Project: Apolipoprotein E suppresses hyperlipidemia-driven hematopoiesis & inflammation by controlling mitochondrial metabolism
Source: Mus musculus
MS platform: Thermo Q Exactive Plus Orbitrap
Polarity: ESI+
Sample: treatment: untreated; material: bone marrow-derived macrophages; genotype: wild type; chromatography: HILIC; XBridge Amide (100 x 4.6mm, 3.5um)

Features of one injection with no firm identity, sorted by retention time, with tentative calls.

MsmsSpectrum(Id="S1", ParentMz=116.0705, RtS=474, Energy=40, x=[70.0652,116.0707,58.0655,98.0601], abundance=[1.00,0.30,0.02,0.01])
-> Likely formula C5H9NO2 ([M+H]+, ion C5H10NO2+).
Peak formulas, by exact mass: 70.0652 = C4H8N+ (loss of CH2O2); 116.0707 = C5H10NO2+ (precursor)
Candidates for C5H9NO2 [M+H]+, with the chance of each: 0.36 Proline, O=C(O)C1CCCN1; 0.04 3-amino-4,4-dimethyloxetan-2-one, CC1(C)OC(=O)C1N; 0.60 other

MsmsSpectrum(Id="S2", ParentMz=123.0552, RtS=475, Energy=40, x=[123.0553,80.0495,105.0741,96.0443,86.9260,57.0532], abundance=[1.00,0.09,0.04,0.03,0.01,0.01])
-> Tentatively Nicotinamide, NC(=O)c1cccnc1 or a related isomer (C6H6N2O, [M+H]+).
Peak formulas, by exact mass: 80.0495 = C5H6N+ (loss of HNCO); 96.0443 = C5H6NO+ (loss of HCN); 123.0553 = C6H7N2O+ (precursor)
Candidates for C6H6N2O [M+H]+, with the chance of each: 0.45 Nicotinamide, NC(=O)c1cccnc1; 0.03 Isonicotinamide, NC(=O)c1ccncc1; 0.52 other

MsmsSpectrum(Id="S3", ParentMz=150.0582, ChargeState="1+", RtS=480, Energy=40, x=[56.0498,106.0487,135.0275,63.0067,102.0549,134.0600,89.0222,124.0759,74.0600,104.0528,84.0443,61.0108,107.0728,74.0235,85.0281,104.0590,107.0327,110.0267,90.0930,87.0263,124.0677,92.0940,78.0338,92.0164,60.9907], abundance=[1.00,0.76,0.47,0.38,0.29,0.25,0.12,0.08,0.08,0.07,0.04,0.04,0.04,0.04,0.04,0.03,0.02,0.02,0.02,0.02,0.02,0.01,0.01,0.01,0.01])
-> Likely Methionine, CSCCC(N)C(=O)O (C5H11NO2S, [M+H]+). Some main peaks are unassigned, so the spectrum may be mixed.

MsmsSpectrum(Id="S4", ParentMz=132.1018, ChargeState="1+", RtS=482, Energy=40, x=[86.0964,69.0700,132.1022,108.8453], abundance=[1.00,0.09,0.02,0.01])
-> Likely formula C6H13NO2 ([M+H]+, ion C6H14NO2+).
Peak formulas, by exact mass: 69.0700 = C5H9+ (loss of CH5NO2); 86.0964 = C5H12N+ (loss of CH2O2); 132.1022 = C6H14NO2+ (precursor)
Candidates for C6H13NO2 [M+H]+, with the chance of each: 0.16 Leucine, CC(C)CC(N)C(=O)O; 0.09 Isoleucine, CCC(C)C(N)C(=O)O; 0.05 Norleucine, CCCCC(N)C(=O)O; 0.70 other

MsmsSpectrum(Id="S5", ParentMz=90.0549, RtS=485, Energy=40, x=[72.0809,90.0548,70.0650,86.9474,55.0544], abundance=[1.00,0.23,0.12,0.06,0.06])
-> The ion is C3H8NO2+. Some main peaks are unassigned, so the spectrum may be mixed.

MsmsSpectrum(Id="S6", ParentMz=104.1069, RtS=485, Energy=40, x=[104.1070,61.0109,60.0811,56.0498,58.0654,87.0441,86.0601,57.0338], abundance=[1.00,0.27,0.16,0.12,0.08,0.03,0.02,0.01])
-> The ion is C5H14NO+.
Peak formulas, by exact mass: 56.0498 = C3H6N+ (loss of C2H8O); 58.0654 = C3H8N+ (loss of C2H6O); 60.0811 = C3H10N+ (loss of C2H4O); 104.1070 = C5H14NO+ (precursor)

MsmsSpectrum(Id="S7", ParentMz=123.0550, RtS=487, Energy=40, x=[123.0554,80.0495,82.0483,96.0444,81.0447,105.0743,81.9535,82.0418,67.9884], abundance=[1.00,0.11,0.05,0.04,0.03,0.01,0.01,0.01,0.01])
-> Tentatively Nicotinamide, NC(=O)c1cccnc1 or a related isomer (C6H6N2O, [M+H]+). Likely class: Pyridines and derivatives.
Peak formulas, by exact mass: 80.0495 = C5H6N+ (loss of HNCO); 81.0447 = C4H5N2+ (loss of C2H2O); 96.0444 = C5H6NO+ (loss of HCN); 123.0554 = C6H7N2O+ (precursor)
Candidates for C6H6N2O [M+H]+, with the chance of each: 0.43 Nicotinamide, NC(=O)c1cccnc1; 0.03 Isonicotinamide, NC(=O)c1ccncc1; 0.54 other

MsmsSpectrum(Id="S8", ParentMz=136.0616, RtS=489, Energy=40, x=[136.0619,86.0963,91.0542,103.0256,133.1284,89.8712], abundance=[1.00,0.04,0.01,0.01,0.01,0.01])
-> Ion formula probably C5H6N5+.

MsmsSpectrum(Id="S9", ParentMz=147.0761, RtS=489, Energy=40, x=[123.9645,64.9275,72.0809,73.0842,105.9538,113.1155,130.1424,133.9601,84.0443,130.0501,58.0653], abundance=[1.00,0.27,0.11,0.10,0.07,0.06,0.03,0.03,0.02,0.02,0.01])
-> The ion is C5H11N2O3+. Some main peaks are unassigned, so the spectrum may be mixed. The spectrum may be mixed.

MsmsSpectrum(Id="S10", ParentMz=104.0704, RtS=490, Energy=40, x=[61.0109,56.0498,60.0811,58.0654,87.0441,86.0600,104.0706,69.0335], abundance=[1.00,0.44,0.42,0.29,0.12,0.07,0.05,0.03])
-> The ion is C4H10NO2+. The spectrum may be mixed.
Peak formulas, by exact mass: 56.0498 = C3H6N+ (loss of CH4O2); 58.0654 = C3H8N+ (loss of CH2O2); 60.0811 = C3H10N+ (loss of CO2); 86.0600 = C4H8NO+ (loss of H2O); 87.0441 = C4H7O2+ (loss of NH3); 104.0706 = C4H10NO2+ (precursor)

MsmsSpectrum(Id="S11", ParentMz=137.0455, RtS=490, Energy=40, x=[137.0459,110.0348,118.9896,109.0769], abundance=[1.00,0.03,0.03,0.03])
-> Ion formula probably C5H5N4O+. The spectrum may be mixed.

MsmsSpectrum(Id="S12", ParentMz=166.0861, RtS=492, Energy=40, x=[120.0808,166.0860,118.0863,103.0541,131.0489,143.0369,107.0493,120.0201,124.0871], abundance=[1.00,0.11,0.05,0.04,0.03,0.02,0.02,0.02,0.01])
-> Likely Phenylalanine, NC(Cc1ccccc1)C(=O)O (C9H11NO2, [M+H]+).
Peak formulas, by exact mass: 120.0808 = C8H10N+ phenylalanine immonium; 166.0860 = C9H12NO2+ (precursor)
Candidates for C9H11NO2 [M+H]+, with the chance of each: 0.78 Phenylalanine, NC(Cc1ccccc1)C(=O)O; 0.22 other

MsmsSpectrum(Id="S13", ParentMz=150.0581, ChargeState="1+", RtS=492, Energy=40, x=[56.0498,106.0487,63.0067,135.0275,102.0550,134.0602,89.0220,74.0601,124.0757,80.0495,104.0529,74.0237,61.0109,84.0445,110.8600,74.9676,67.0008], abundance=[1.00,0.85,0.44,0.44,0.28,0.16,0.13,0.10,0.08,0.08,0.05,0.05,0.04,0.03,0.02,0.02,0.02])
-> [M+H]+ of C5H11NO2S: Methionine, CSCCC(N)C(=O)O. Some main peaks are unassigned, so the spectrum may be mixed.

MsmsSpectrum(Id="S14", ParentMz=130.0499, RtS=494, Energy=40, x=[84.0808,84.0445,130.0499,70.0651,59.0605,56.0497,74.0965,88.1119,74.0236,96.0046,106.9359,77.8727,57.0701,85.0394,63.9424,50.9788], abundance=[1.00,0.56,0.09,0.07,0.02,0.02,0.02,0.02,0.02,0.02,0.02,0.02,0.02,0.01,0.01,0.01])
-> The ion is C5H8NO3+. The spectrum may be mixed.

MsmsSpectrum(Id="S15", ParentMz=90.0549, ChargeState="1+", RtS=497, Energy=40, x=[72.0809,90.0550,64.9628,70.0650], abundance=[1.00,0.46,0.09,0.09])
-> The ion is C3H8NO2+. This scan alone may not settle the call.

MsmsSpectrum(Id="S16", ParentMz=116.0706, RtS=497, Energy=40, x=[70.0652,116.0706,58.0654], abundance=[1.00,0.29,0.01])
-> [M+H]+ of C5H9NO2; probably Proline, O=C(O)C1CCCN1 or a near isomer.
Peak formulas, by exact mass: 70.0652 = C4H8N+ (loss of CH2O2); 116.0706 = C5H10NO2+ (precursor)
Candidates for C5H9NO2 [M+H]+, with the chance of each: 0.49 Proline, O=C(O)C1CCCN1; 0.51 other
